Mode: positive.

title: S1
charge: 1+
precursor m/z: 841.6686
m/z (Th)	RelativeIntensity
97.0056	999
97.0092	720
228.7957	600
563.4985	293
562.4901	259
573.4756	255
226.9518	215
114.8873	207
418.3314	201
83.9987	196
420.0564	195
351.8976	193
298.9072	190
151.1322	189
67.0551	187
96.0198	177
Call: The ion is C51H94KO6+. This ion alone may not settle the call. Eluted at 1203 s. CE 27.5.

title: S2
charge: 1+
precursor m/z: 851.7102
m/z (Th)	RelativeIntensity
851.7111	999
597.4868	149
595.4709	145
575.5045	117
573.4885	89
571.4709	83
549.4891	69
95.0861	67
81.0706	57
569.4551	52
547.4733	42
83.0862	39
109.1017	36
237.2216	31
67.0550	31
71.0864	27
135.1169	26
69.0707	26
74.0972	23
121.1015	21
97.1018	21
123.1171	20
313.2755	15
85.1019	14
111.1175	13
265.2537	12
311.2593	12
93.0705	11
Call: Likely formula C53H96O6 ([M+Na]+, ion C53H96NaO6+). Confidence 0.88. Eluted at 1198 s. CE 27.5.
Assigned peaks: 851.7111 = C53H96NaO6+ precursor | 597.4868 = C37H66NaO4+ | 595.4709 = C37H64NaO4+ | 571.4709 = C35H64NaO4+ | 569.4551 = C35H62NaO4+ | 313.2755 = C19H37O3+ | 311.2593 = C19H35O3+ | 265.2537 = C18H33O+ | 237.2216 = C16H29O+ | 135.1169 = C10H15+ | 123.1171 = C9H15+ | 121.1015 = C9H13+ | 111.1175 = C8H15+ | 109.1017 = C8H13+ | 97.1018 = C7H13+ | 95.0861 = C7H11+ | 93.0705 = C7H9+ | 85.1019 = C6H13+ | 83.0862 = C6H11+ | 81.0706 = C6H9+ | 71.0864 = C5H11+ | 69.0707 = C5H9+ | 67.0550 = C5H7+

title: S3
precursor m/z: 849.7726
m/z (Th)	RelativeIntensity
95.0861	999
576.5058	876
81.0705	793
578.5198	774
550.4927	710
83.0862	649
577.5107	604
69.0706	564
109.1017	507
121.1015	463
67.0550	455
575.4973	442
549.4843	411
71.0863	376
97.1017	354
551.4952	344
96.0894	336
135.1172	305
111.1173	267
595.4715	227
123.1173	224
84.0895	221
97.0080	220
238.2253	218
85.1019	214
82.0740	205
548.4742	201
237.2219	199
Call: Best ion formula, uncertain: C53H102NO6+. What was isolated is the M+1 isotope of that ion. Confidence 0.82. Eluted at 1199 s. CE 27.5.

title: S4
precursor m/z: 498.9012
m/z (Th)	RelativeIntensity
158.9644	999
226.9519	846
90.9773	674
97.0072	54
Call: Reads as salt cluster ion (C7H3O10F6Na6+). Confidence 0.96. Eluted at 1207 s. CE 27.5.

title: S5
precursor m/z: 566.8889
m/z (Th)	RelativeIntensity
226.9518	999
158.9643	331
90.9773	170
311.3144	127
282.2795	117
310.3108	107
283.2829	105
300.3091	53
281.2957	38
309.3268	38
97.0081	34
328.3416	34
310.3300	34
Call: Reads as salt cluster ion (C8O8F12Na5+). Confidence 0.82. Eluted at 1205 s. CE 27.5.

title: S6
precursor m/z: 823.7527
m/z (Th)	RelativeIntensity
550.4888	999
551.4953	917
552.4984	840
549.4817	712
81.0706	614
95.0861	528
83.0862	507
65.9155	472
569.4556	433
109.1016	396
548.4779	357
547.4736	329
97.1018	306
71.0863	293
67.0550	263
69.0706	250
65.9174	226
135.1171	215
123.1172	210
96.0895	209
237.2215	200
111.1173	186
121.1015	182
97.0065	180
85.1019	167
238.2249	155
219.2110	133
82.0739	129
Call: Low-mass fragments fit 135.1171 C10H15+, 123.1172 C9H15+, 121.1015 C9H13+, 111.1173 C8H15+, 109.1016 C8H13+, 97.1018 C7H13+, 95.0861 C7H11+, 85.1019 C6H13+, 83.0862 C6H11+, 81.0706 C6H9+, 71.0863 C5H11+, 69.0706 C5H9+, 67.0550 C5H7+. No confident formula. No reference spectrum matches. Eluted at 1204 s. CE 27.5.

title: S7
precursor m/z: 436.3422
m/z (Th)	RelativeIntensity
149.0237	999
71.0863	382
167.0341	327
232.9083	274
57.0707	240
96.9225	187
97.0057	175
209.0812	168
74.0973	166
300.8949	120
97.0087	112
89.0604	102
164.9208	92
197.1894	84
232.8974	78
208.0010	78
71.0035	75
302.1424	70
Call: [M+NH4]+ of C26H42O4; a weak lead is Diisononyl phthalate, CC(C)CCCCCCOC(=O)c1ccccc1C(=O)OCCCCCCC(C)C or something close to it. Confidence 0.65. Eluted at 1204 s. CE 27.5.
Assigned peaks: 209.0812 = C11H13O4+ | 167.0341 = C8H7O4+ | 149.0237 = C8H5O3+ | 71.0863 = C5H11+ | 57.0707 = C4H9+
Candidates for C26H42O4 [M+NH4]+, with the chance of each: Diisononyl phthalate, CC(C)CCCCCCOC(=O)c1ccccc1C(=O)OCCCCCCC(C)C, p=26% | 3-O-pentadecyl 1-O-propyl benzene-1,3-dicarboxylate, CCCCCCCCCCCCCCCOC(=O)c1cccc(C(=O)OCCC)c1, p=3% | Dinonyl phthalate, CCCCCCCCCOC(=O)c1ccccc1C(=O)OCCCCCCCCC, p=3% | Octyl decyl phthalate, CCCCCCCCCCOC(=O)c1ccccc1C(=O)OCCCCCCCC, p=3% | none of these, p=65%

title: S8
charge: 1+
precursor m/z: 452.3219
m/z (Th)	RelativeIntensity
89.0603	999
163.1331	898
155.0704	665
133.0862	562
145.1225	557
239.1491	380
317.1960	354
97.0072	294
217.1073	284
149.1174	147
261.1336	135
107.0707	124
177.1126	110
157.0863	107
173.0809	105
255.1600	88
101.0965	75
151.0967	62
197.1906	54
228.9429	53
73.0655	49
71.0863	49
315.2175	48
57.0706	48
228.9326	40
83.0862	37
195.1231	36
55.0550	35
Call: [M+NH4]+ of C22H42O8, probably Bis[2-(2-butoxyethoxy)ethyl] hexandioate, CCCCOCCOCCOC(=O)CCCCC(=O)OCCOCCOCCCC. Confidence 0.72. Eluted at 1204 s. CE 27.5.
Assigned peaks: 239.1491 = C10H23O6+ | 217.1073 = C10H17O5+ | 197.1906 = C13H25O+ | 177.1126 = C8H17O4+ | 173.0809 = C8H13O4+ | 163.1331 = C8H19O3+ | 157.0863 = C8H13O3+ | 155.0704 = C8H11O3+ | 151.0967 = C6H15O4+ | 149.1174 = C7H17O3+ | 145.1225 = C8H17O2+ | 133.0862 = C6H13O3+ | 107.0707 = C4H11O3+ | 101.0965 = C6H13O+ | 89.0603 = C4H9O2+ | 73.0655 = C4H9O+ | 71.0863 = C5H11+ | 57.0706 = C4H9+
Candidates for C22H42O8 [M+NH4]+, with the chance of each: Bis[2-(2-butoxyethoxy)ethyl] hexandioate, CCCCOCCOCCOC(=O)CCCCC(=O)OCCOCCOCCCC, p=72% | none of these, p=28%

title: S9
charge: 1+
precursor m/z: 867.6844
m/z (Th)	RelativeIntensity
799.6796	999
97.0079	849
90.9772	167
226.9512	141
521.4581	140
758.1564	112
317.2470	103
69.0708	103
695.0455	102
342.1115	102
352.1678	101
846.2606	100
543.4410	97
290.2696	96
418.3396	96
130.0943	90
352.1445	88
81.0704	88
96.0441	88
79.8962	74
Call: The ion is C53H96KO6+. This ion alone may not settle the call. Eluted at 1197 s. CE 27.5.

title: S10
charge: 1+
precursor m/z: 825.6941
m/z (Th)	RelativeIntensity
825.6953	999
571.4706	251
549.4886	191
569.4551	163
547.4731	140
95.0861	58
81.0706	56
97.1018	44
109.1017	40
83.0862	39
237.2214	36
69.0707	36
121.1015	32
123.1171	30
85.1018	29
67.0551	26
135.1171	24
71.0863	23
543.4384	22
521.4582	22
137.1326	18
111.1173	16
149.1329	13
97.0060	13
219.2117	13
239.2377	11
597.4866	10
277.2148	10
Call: Best ion formula, uncertain: C51H94NaO6+. Eluted at 1206 s. CE 27.5.
Assigned peaks: 825.6953 = C51H94NaO6+ precursor | 597.4866 = C37H66NaO4+ | 571.4706 = C35H64NaO4+ | 569.4551 = C35H62NaO4+ | 521.4582 = C33H61O4+ | 277.2148 = C16H30NaO2+ | 239.2377 = C16H31O+ | 237.2214 = C16H29O+ | 219.2117 = C16H27+ | 149.1329 = C11H17+ | 137.1326 = C10H17+ | 135.1171 = C10H15+ | 123.1171 = C9H15+ | 121.1015 = C9H13+ | 111.1173 = C8H15+ | 109.1017 = C8H13+ | 97.1018 = C7H13+ | 95.0861 = C7H11+ | 85.1018 = C6H13+ | 83.0862 = C6H11+ | 81.0706 = C6H9+ | 71.0863 = C5H11+ | 69.0707 = C5H9+ | 67.0551 = C5H7+

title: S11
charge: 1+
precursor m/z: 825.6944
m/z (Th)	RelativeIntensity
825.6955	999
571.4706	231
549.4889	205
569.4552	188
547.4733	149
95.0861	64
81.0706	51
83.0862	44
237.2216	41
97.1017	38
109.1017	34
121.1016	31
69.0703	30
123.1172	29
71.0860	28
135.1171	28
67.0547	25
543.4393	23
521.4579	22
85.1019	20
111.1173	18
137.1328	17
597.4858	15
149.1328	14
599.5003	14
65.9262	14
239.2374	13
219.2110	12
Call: Best ion formula, uncertain: C51H94NaO6+. Eluted at 1195 s. CE 27.5.
Assigned peaks: 825.6955 = C51H94NaO6+ precursor | 597.4858 = C37H66NaO4+ | 571.4706 = C35H64NaO4+ | 569.4552 = C35H62NaO4+ | 543.4393 = C33H60NaO4+ | 239.2374 = C16H31O+ | 237.2216 = C16H29O+ | 219.2110 = C16H27+ | 149.1328 = C11H17+ | 137.1328 = C10H17+ | 135.1171 = C10H15+ | 123.1172 = C9H15+ | 121.1016 = C9H13+ | 111.1173 = C8H15+ | 109.1017 = C8H13+ | 97.1017 = C7H13+ | 95.0861 = C7H11+ | 85.1019 = C6H13+ | 83.0862 = C6H11+ | 81.0706 = C6H9+ | 71.0860 = C5H11+ | 69.0703 = C5H9+ | 67.0547 = C5H7+

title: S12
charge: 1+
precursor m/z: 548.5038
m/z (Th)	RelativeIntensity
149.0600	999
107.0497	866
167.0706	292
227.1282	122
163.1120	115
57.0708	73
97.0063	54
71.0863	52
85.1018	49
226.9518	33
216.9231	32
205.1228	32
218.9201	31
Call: [M+NH4]+ of C35H62O3; probably Irganox 1076, CCCCCCCCCCCCCCCCCCOC(=O)CCc1cc(C(C)(C)C)c(O)c(C(C)(C)C)c1 or a near isomer. Confidence 0.83. Eluted at 1206 s. CE 27.5.
Assigned peaks: 167.0706 = C9H11O3+ | 163.1120 = C11H15O+ | 149.0600 = C9H9O2+ | 107.0497 = C7H7O+ | 85.1018 = C6H13+ | 71.0863 = C5H11+ | 57.0708 = C4H9+
Candidates for C35H62O3 [M+NH4]+, with the chance of each: Irganox 1076, CCCCCCCCCCCCCCCCCCOC(=O)CCc1cc(C(C)(C)C)c(O)c(C(C)(C)C)c1, p=83% | none of these, p=17%

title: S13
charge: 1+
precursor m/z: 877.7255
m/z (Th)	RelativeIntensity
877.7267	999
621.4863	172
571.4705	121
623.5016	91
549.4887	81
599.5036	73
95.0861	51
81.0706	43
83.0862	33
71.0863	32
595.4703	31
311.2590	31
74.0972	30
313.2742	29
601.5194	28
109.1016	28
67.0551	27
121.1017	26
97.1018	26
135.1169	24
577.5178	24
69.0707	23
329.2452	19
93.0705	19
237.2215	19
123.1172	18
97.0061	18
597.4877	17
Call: Likely formula C55H98O6 ([M+Na]+, ion C55H98NaO6+). Confidence 0.77. Eluted at 1196 s. CE 27.5.
Assigned peaks: 877.7267 = C55H98NaO6+ precursor | 623.5016 = C39H68NaO4+ | 621.4863 = C39H66NaO4+ | 597.4877 = C37H66NaO4+ | 595.4703 = C37H64NaO4+ | 577.5178 = C35H70NaO4+ | 571.4705 = C35H64NaO4+ | 329.2452 = C20H34NaO2+ | 313.2742 = C19H37O3+ | 311.2590 = C19H35O3+ | 237.2215 = C16H29O+ | 135.1169 = C10H15+ | 123.1172 = C9H15+ | 121.1017 = C9H13+ | 109.1016 = C8H13+ | 97.1018 = C7H13+ | 95.0861 = C7H11+ | 93.0705 = C7H9+ | 83.0862 = C6H11+ | 81.0706 = C6H9+ | 71.0863 = C5H11+ | 69.0707 = C5H9+ | 67.0551 = C5H7+

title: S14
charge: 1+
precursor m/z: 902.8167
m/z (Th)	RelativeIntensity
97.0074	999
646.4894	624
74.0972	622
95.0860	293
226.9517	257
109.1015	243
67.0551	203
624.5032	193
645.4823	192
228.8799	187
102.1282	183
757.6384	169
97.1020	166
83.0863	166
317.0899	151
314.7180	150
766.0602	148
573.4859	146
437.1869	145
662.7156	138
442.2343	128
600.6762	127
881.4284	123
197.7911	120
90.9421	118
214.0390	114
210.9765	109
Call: Best ion formula, uncertain: C57H108NO6+. Eluted at 1202 s. CE 27.5.

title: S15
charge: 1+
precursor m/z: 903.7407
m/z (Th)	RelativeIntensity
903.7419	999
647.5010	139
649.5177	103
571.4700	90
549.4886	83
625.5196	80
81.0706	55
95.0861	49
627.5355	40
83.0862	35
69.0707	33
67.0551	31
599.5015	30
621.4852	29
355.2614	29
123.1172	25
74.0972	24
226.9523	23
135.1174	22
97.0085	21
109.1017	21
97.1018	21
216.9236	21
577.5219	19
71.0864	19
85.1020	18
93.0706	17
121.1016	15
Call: The ion is C57H100NaO6+. Class: Glycerolipids. Confidence 0.91. Eluted at 1196 s. CE 27.5.
Assigned peaks: 903.7419 = C57H100NaO6+ precursor | 649.5177 = C41H70NaO4+ | 599.5015 = C37H68NaO4+ | 577.5219 = C37H69O4+ | 571.4700 = C35H64NaO4+ | 355.2614 = C22H36NaO2+ | 135.1174 = C10H15+ | 123.1172 = C9H15+ | 121.1016 = C9H13+ | 109.1017 = C8H13+ | 97.1018 = C7H13+ | 95.0861 = C7H11+ | 93.0706 = C7H9+ | 85.1020 = C6H13+ | 83.0862 = C6H11+ | 81.0706 = C6H9+ | 71.0864 = C5H11+ | 69.0707 = C5H9+ | 67.0551 = C5H7+

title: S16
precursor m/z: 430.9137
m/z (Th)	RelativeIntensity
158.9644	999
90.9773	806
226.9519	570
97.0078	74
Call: Reads as salt cluster ion (C6H6O12Na7+). Confidence 0.84. Eluted at 1207 s. CE 27.5.

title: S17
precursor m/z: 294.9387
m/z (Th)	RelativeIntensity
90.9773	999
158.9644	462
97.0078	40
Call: Likely inorganic or metal-containing ion. Confidence 0.80. Eluted at 1207 s. CE 27.5.

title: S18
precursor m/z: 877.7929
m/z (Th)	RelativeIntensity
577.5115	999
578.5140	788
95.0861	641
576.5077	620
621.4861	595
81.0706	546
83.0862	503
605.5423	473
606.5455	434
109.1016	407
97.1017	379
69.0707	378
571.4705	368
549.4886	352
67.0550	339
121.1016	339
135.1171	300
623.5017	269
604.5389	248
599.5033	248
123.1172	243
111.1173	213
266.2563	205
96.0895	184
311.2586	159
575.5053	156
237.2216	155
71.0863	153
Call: Low-mass fragments fit 135.1171 C10H15+, 123.1172 C9H15+, 121.1016 C9H13+, 111.1173 C8H15+, 109.1016 C8H13+, 97.1017 C7H13+, 95.0861 C7H11+, 83.0862 C6H11+, 81.0706 C6H9+, 71.0863 C5H11+, 69.0707 C5H9+, 67.0550 C5H7+. No confident formula. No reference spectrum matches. The spectrum may be mixed. Eluted at 1202 s. CE 27.5.

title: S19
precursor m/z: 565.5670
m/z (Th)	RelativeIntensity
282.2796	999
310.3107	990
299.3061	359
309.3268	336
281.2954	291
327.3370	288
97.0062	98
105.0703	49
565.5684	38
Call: [M+H]+ of C36H72N2O2; probably N-[2-(hexadecanoylamino)ethyl]octadecanamide, CCCCCCCCCCCCCCCCCC(=O)NCCNC(=O)CCCCCCCCCCCCCCC or a near isomer. Confidence 0.73. Eluted at 1205 s. CE 27.5.
Assigned peaks: 565.5684 = C36H73N2O2+ precursor | 310.3107 = C20H40NO+ | 309.3268 = C20H41N2+ | 299.3061 = C18H39N2O+ | 282.2796 = C18H36NO+ | 281.2954 = C18H37N2+ | 105.0703 = C8H9+
Candidates for C36H72N2O2 [M+H]+, with the chance of each: N-[2-(hexadecanoylamino)ethyl]octadecanamide, CCCCCCCCCCCCCCCCCC(=O)NCCNC(=O)CCCCCCCCCCCCCCC, p=73% | none of these, p=27%

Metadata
Organism or sample type: Homo sapiens
Acquired on: Thermo Q Exactive Orbitrap
Preparation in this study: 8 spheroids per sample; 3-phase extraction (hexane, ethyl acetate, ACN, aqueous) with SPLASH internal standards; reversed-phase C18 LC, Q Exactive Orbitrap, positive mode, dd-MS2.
Extract: hexane phase
Treatment: adipogenic differentiation cocktail
Strain: TERT-hWA
Material: Adipocyte spheroids
Method: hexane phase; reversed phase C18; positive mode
Time: day 19
Project: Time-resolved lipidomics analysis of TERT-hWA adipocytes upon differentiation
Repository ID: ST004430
